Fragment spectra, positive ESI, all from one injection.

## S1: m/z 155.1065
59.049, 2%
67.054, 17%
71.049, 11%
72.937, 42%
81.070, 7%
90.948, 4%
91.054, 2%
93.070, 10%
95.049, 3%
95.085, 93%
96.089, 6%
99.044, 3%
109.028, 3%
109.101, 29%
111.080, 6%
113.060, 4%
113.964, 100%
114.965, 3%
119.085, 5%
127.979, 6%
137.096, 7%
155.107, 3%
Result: Ion formula C9H15O2+; adduct and structure open. Estimated probability 1.00. It comes off at 408 s.
Ranked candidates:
  5-pentyl-3H-furan-2-one, CCCCCC1=CCC(=O)O1 as [M+H]+ (0.09)
  4-oxononanoic acid, CCCCCC(=O)CCC(=O)O as [M+H-H2O]+ (0.06)
  none of these (0.85)
Peak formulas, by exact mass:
  155.107 C9H15O2+ (precursor)
  137.096 C9H13O+ (H2O lost)
  119.085 C9H11+ (2 H2O lost)
  113.060 C6H9O2+ (C3H6 lost)
  111.080 C7H11O+ (C2H4O lost)
  109.101 C8H13+ (CH2O2 lost)
  95.085 C7H11+ (C2H4O2 lost)
  93.070 C7H9+ (C2H6O2 lost)
  81.070 C6H9+ (C3H6O2 lost)
  71.049 C4H7O+ (C5H8O lost)
  67.054 C5H7+ (C4H8O2 lost)

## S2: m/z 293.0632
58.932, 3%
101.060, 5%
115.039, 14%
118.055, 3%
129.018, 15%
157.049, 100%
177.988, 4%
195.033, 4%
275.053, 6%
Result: Best ion formula, uncertain: C14H13O7+. This scan alone may not settle the call. Estimated probability 0.75. It comes off at 408 s.
Peak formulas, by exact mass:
  275.053 C14H11O6+ (H2O lost)
  157.049 C7H9O4+ (C7H4O3 lost)
  129.018 C5H5O4+ (C9H8O3 lost)
  115.039 C5H7O3+ (C9H6O4 lost)

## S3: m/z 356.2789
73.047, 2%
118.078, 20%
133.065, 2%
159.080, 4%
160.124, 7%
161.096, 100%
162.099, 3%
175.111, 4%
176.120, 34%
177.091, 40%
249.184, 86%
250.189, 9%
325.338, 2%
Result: Tentatively 1,4-bis(2-tert-butylperoxypropan-2-yl)benzene, CC(C)(C)OOC(C)(C)c1ccc(C(C)(C)OOC(C)(C)C)cc1 (C20H34O4, [M+NH4]+). Estimated probability 0.57. It comes off at 408 s.
Ranked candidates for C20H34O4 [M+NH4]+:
  1,4-bis(2-tert-butylperoxypropan-2-yl)benzene, CC(C)(C)OOC(C)(C)c1ccc(C(C)(C)OOC(C)(C)C)cc1 (0.57)
  none of these (0.43)
Peak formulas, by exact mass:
  177.091 C11H13O2+ (C9H25NO2 lost)
  176.120 C12H16O+•
  161.096 C11H13O+ (C9H25NO3 lost)
  159.080 C11H11O+ (C9H27NO3 lost)
  118.078 C9H10+•

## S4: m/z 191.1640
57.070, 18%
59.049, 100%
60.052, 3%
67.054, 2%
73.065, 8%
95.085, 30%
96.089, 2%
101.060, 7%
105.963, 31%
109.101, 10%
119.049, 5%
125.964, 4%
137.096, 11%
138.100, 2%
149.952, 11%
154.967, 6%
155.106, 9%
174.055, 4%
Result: Likely formula C10H22O3 ([M+H]+, ion C10H23O3+). Estimated probability 0.88. It comes off at 409 s.
Peak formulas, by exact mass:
  109.101 C8H13+ (C2H10O3 lost)
  101.060 C5H9O2+ (C5H14O lost)
  95.085 C7H11+ (C3H12O3 lost)
  73.065 C4H9O+ (C6H14O2 lost)
  59.049 C3H7O+ (C7H16O2 lost)
  57.070 C4H9+ (C6H14O3 lost)

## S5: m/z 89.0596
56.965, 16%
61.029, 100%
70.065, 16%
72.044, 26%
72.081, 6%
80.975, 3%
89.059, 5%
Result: Precursor loses C2H4 to 61.029. By mass alone: 61.029 C2H5O2+. It comes off at 410 s.

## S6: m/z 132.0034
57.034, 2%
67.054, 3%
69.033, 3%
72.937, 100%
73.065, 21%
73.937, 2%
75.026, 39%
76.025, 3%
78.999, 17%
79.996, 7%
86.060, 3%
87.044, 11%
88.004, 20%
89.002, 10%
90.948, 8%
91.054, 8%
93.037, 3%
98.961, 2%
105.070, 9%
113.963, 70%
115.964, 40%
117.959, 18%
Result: Not annotated. It comes off at 410 s.

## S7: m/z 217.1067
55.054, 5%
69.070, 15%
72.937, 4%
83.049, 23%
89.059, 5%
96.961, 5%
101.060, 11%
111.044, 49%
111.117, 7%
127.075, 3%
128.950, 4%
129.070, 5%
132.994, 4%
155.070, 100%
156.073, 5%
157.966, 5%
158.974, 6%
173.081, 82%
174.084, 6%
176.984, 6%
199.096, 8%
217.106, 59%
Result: Tentatively Lactone G (AA-DEG), O=C1CCCCC(=O)OCCOCCO1 (C10H16O5, [M+H]+). Estimated probability 0.61. It comes off at 412 s.
Ranked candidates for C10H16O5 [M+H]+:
  Lactone G (AA-DEG), O=C1CCCCC(=O)OCCOCCO1 (0.61)
  none of these (0.39)
Peak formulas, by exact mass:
  217.106 C10H17O5+ (precursor)
  199.096 C10H15O4+ (H2O lost)
  173.081 C8H13O4+ (C2H4O lost)
  155.070 C8H11O3+ (C2H6O2 lost)
  111.117 C8H15+ (C2H2O5 lost)
  111.044 C6H7O2+ (C4H10O3 lost)
  101.060 C5H9O2+ (C5H8O3 lost)
  89.059 C4H9O2+ (C6H8O3 lost)
  83.049 C5H7O+ (C5H10O4 lost)
  69.070 C5H9+ (C5H8O5 lost)
  55.054 C4H7+ (C6H10O5 lost)

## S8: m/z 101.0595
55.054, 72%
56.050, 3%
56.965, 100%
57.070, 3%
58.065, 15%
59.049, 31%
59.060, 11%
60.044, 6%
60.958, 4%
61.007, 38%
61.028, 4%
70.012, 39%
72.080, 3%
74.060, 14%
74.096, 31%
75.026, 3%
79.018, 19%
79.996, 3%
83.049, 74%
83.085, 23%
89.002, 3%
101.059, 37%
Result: Ion formula C5H9O2+; adduct and structure open. May be an in-source fragment. It comes off at 412 s.

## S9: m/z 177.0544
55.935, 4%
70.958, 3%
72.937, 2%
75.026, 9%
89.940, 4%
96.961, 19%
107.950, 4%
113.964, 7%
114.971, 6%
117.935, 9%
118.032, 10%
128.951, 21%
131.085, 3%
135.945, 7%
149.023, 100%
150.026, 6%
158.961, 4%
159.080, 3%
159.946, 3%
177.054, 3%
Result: [M+H-H2O]+ of C10H10O4; probably Monoethyl phthalate, CCOC(=O)c1ccccc1C(=O)O or a near isomer. Estimated probability 0.78. It comes off at 412 s.
Ranked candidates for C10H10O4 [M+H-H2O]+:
  Monoethyl phthalate, CCOC(=O)c1ccccc1C(=O)O (0.26)
  none of these (0.74)
Peak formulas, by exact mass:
  177.054 C10H9O3+ (precursor)
  149.023 C8H5O3+ (C2H4 lost)

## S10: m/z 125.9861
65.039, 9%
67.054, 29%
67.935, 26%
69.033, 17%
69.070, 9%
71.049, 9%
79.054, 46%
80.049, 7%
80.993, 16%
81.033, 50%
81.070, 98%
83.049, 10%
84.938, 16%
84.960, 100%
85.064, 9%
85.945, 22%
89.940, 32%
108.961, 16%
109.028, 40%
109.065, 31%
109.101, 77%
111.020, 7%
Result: Unassigned. It comes off at 413 s.

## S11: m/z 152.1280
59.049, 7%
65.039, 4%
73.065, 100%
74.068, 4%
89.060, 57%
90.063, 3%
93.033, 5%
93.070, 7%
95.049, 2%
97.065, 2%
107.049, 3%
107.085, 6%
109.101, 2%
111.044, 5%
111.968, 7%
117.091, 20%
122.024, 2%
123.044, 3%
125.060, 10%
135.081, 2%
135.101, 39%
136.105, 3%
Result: Tentatively 2-(2-Ethoxyethoxy)ethanol, CCOCCOCCO (C6H14O3, [M+NH4]+). Class: Organooxygen compounds. Estimated probability 0.54. It comes off at 414 s.
Ranked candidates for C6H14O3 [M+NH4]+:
  2-(2-Ethoxyethoxy)ethanol, CCOCCOCCO (0.54)
  none of these (0.46)
Peak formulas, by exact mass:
  135.101 C6H15O3+ (NH3 lost)
  117.091 C6H13O2+ (H2O + NH3 lost)
  89.060 C4H9O2+ (C2H9NO lost)
  73.065 C4H9O+ (C2H9NO2 lost)
  59.049 C3H7O+ (C3H11NO2 lost)

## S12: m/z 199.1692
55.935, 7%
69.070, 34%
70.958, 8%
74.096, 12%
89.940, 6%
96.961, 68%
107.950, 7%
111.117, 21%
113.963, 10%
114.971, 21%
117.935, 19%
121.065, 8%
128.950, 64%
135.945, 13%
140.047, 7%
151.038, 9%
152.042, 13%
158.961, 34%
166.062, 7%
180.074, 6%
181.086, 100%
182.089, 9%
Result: Likely formula C12H22O2 ([M+H]+, ion C12H23O2+). Some main peaks are unassigned, so the spectrum may be mixed. It comes off at 414 s.

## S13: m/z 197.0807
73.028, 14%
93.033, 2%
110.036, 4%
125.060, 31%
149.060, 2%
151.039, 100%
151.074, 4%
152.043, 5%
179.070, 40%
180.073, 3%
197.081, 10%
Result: Tentatively beta-Hydroxypropiovanillone, COc1cc(C(=O)CCO)ccc1O (C10H12O4, [M+H]+). Class: Organooxygen compounds. Estimated probability 0.58. It comes off at 414 s.
Ranked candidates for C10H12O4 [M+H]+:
  beta-Hydroxypropiovanillone, COc1cc(C(=O)CCO)ccc1O (0.58)
  3-hydroxy-1-(3-hydroxy-4-methoxyphenyl)propan-1-one, COc1ccc(C(=O)CCO)cc1O (0.03)
  none of these (0.39)
Peak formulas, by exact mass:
  197.081 C10H13O4+ (precursor)
  179.070 C10H11O3+ (H2O lost)
  151.039 C8H7O3+ (C2H6O lost)
  125.060 C7H9O2+ (C3H4O2 lost)
  73.028 C3H5O2+ (C7H8O2 lost)

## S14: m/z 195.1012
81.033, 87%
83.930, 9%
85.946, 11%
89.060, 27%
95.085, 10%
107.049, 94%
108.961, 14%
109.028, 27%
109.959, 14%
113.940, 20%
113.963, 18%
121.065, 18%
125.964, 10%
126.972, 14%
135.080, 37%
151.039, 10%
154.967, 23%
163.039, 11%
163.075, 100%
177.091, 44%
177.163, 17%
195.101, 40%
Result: Likely formula C11H14O3 ([M+H]+, ion C11H15O3+). This scan alone may not settle the call. Estimated probability 0.84. It comes off at 414 s.
Peak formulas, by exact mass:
  195.101 C11H15O3+ (precursor)
  177.091 C11H13O2+ (H2O lost)
  163.075 C10H11O2+ (CH4O lost)
  151.039 C8H7O3+ (C3H8 lost)
  135.080 C9H11O+ (C2H4O2 lost)
  121.065 C8H9O+ (C3H6O2 lost)
  109.028 C6H5O2+ (C5H10O lost)
  107.049 C7H7O+ (C4H8O2 lost)
  95.085 C7H11+ (C4H4O3 lost)
  81.033 C5H5O+ (C6H10O2 lost)

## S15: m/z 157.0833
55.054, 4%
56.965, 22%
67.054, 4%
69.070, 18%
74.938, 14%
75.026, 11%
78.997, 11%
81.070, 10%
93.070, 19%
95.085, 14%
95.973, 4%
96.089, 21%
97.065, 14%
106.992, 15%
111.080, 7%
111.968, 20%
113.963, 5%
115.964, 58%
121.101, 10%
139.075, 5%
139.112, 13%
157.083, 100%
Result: Best ion formula, uncertain: C6H14NaO3+. This ion alone may not settle the call. Some main peaks are unassigned, so the spectrum may be mixed. It comes off at 415 s.

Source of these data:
Organisms in the study include: Aspergillaceae sp., Meruliaceae sp.
Mass spectrometer: Q Exactive Plus
Preparation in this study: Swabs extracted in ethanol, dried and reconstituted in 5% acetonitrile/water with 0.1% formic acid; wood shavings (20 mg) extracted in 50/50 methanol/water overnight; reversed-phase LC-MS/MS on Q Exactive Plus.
Extract: 50/50 methanol/water
Material: unwetted wood shavings
Project: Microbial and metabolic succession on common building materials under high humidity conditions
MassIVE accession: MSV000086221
